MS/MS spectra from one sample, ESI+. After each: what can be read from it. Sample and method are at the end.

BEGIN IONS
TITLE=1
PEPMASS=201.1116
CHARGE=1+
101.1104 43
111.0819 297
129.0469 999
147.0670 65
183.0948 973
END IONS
Ion formula probably C10H17O4+. This scan alone may not settle the call. Much of the strong signal is not assigned to this ion. Observed at 423 s.

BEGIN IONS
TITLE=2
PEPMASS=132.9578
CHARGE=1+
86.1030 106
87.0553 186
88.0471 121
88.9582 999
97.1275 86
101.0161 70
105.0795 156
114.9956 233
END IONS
Likely inorganic or metal-containing ion. This scan alone may not settle the call. Observed at 423 s.

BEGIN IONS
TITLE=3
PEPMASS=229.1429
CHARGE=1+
83.0940 51
111.0336 65
129.0361 350
141.0955 48
147.0288 435
193.0794 113
211.1316 999 C12H19O3+ (loss of H2O)
END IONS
C12H21O4+; most likely C12H20O4 as [M+H]+. No structure assigned. This scan alone may not settle the call. Observed at 424 s.

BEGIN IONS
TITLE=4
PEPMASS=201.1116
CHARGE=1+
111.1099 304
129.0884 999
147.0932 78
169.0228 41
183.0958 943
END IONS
Ion formula probably C10H17O4+. This scan alone may not settle the call. Much of the strong signal is not assigned to this ion. Observed at 424 s.

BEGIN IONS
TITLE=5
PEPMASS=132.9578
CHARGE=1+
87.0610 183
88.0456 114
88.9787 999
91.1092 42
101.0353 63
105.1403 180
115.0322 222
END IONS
Likely inorganic or metal-containing ion. Observed at 424 s.

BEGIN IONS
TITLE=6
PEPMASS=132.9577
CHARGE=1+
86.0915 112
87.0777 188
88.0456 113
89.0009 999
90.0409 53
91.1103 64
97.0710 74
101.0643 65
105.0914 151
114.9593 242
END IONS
Likely inorganic or metal-containing ion. This scan alone may not settle the call. Observed at 425 s.

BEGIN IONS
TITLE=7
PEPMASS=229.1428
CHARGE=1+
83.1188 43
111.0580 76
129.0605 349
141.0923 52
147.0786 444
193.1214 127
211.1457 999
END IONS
Ion formula probably C12H21O4+. This scan alone may not settle the call. Much of the strong signal is not assigned to this ion. Observed at 426 s.

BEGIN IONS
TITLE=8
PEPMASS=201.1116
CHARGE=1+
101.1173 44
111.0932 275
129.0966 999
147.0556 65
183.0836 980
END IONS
Ion formula probably C10H17O4+. This scan alone may not settle the call. Much of the strong signal is not assigned to this ion. Observed at 426 s.

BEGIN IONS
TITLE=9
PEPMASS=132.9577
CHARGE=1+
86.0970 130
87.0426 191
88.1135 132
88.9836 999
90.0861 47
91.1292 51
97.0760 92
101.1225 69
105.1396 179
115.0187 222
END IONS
Likely inorganic or metal-containing ion. This scan alone may not settle the call. Observed at 426 s.

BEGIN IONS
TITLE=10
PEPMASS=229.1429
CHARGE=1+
111.0660 69
129.0708 353 C10H9+
141.1636 49 C10H21+ (loss of C2O4)
147.0698 440
193.1160 122
211.1339 999 C12H19O3+ (loss of H2O)
END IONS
C12H21O4+; most likely C12H20O4 as [M+H]+. No structure assigned. Observed at 427 s.

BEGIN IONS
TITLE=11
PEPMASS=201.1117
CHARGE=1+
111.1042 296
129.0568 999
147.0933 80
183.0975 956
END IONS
Ion formula probably C10H17O4+. This scan alone may not settle the call. Much of the strong signal is not assigned to this ion. Observed at 427 s.

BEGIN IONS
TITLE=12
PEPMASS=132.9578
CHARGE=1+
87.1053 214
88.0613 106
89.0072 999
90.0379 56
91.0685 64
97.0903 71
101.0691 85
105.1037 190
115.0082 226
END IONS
Likely inorganic or metal-containing ion. This scan alone may not settle the call. Observed at 427 s.

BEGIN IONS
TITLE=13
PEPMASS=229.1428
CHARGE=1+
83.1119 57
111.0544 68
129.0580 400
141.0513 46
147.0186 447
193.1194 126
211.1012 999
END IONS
Ion formula probably C12H21O4+. This scan alone may not settle the call. Much of the strong signal is not assigned to this ion. Observed at 428 s.

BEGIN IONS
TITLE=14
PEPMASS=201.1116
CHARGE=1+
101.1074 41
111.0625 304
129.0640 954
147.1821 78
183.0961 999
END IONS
Ion formula probably C10H17O4+. This scan alone may not settle the call. Much of the strong signal is not assigned to this ion. Observed at 428 s.

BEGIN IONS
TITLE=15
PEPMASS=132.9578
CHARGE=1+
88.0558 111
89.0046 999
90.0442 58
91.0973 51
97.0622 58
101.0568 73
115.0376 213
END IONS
Likely inorganic or metal-containing ion. This scan alone may not settle the call. Observed at 429 s.

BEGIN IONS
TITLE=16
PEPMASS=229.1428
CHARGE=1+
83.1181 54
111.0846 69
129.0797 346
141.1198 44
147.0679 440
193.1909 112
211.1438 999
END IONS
Ion formula probably C12H21O4+. This scan alone may not settle the call. Much of the strong signal is not assigned to this ion. Observed at 429 s.

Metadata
Sample origin: Homo sapiens
Instrument: LTQ Orbitrap Velos (Thermo Scientific)
Preparation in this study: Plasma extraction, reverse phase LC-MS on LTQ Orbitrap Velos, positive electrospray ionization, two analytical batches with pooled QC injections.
Material: maternal plasma
Title: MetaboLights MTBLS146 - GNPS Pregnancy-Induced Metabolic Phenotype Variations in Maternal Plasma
Tags: Homo sapiens
